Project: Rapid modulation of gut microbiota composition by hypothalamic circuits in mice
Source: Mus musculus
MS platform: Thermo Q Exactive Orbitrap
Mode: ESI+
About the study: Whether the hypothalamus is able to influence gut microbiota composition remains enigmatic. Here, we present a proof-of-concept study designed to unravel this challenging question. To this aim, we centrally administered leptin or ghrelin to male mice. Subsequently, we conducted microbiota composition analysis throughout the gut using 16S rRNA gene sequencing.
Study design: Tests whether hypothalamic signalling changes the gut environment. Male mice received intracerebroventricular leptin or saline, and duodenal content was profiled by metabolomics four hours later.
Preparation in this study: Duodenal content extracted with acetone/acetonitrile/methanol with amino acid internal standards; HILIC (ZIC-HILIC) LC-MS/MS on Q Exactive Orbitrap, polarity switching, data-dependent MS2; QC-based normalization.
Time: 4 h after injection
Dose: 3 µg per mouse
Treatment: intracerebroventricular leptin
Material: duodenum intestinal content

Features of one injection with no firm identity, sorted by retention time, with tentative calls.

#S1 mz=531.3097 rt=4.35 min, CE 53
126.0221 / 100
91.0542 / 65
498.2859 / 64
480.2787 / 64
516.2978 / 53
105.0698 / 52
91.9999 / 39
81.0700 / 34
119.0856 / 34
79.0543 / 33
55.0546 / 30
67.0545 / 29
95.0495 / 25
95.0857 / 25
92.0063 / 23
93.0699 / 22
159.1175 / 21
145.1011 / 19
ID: Fragments with one fitting formula: 159.1175 C12H15+, 145.1011 C11H13+, 119.0856 C9H11+, 105.0698 C8H9+, 95.0857 C7H11+, 95.0495 C6H7O+, 93.0699 C7H9+, 91.0542 C7H7+, 81.0700 C6H9+, 79.0543 C6H7+, 67.0545 C5H7+, 55.0546 C4H7+. No confident formula. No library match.

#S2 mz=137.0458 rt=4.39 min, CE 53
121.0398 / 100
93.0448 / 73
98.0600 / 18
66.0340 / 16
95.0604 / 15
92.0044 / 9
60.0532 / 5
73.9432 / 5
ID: Likely formula C5H4N4O ([M+H]+, ion C5H5N4O+). Some main peaks are unassigned, so the spectrum may be mixed.

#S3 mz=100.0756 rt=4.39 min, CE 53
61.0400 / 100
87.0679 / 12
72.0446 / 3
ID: Best ion formula, uncertain: C5H10NO+. Some main peaks are unassigned, so the spectrum may be mixed.

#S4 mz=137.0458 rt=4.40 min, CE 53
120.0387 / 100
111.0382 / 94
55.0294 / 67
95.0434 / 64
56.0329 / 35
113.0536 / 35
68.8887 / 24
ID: Composition C5H5N4O+; not identified further. This scan alone may not settle the call. Some main peaks are unassigned, so the spectrum may be mixed.

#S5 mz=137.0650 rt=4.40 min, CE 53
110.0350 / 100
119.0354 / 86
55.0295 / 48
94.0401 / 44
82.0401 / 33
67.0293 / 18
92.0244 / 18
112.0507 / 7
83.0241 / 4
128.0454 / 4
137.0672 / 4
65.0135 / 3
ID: Composition C5H6N5+; not identified further. What was isolated is the M+1 isotope of that ion. Confidence 0.97. The spectrum may be mixed.

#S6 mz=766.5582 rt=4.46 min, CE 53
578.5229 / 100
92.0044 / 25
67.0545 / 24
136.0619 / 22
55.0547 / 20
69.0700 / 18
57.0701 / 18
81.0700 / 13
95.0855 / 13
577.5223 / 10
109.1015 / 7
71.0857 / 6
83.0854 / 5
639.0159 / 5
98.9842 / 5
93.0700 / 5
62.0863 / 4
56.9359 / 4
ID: Composition C40H81NO10P+; not identified further. This scan alone may not settle the call.

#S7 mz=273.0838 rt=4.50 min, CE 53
137.0459 / 100 C5H5N4O+
138.0502 / 72
110.0350 / 18 C4H4N3O+
119.0353 / 12 C5H3N4+
111.0383 / 9
55.0295 / 9 C2H3N2+
94.0400 / 7 C4H4N3+
120.0390 / 7
82.0400 / 6 C3H4N3+
67.0292 / 3
95.0434 / 3
83.0433 / 3
56.0328 / 2
111.0319 / 2
ID: Best ion formula, uncertain: C10H9N8O2+. Confidence 0.55.

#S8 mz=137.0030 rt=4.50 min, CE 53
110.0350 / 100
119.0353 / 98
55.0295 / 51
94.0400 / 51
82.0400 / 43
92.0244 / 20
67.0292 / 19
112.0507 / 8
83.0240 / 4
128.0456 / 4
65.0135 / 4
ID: Fragments with one fitting formula: 92.0244 C4H2N3+, 55.0295 C2H3N2+. No confident formula. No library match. The spectrum may be mixed.
